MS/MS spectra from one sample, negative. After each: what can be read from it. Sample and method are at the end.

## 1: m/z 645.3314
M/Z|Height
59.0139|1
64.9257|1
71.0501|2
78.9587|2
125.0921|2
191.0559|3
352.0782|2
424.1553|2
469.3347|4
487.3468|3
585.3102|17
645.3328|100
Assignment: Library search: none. No formula scored well. Losses from the precursor: C2H4O2 to 585.3102. Small ions: 71.0501 C4H7O-, 59.0139 C2H3O2-. CE 27.5.

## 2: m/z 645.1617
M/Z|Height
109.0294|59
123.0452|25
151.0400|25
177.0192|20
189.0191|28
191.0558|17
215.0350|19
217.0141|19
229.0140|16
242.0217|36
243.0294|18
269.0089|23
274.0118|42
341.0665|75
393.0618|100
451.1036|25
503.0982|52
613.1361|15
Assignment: Ion formula probably C34H29O13-. CE 27.5.
Peak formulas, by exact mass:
  613.1361 C33H25O12-
  503.0982 C27H19O10-
  451.1036 C24H19O9-
  393.0618 C21H13O8-
  341.0665 C18H13O7-
  243.0294 C13H7O5-
  215.0350 C12H7O4-
  191.0558 C7H11O6-
  177.0192 C9H5O4-
  151.0400 C8H7O3-
  123.0452 C7H7O2-
  109.0294 C6H5O2-

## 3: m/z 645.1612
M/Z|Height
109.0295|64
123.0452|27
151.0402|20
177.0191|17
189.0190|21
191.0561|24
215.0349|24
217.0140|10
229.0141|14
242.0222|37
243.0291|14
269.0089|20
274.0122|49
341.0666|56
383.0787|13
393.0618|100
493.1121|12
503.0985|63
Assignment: Ion formula probably C34H29O13-. CE 27.5.
Peak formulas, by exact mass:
  503.0985 C27H19O10-
  493.1121 C26H21O10-
  393.0618 C21H13O8-
  341.0666 C18H13O7-
  243.0291 C13H7O5-
  215.0349 C12H7O4-
  191.0561 C7H11O6-
  177.0191 C9H5O4-
  151.0402 C8H7O3-
  123.0452 C7H7O2-
  109.0295 C6H5O2-

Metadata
Species named by the depositors: Nerium oleander
MS platform: Q Exactive
Project: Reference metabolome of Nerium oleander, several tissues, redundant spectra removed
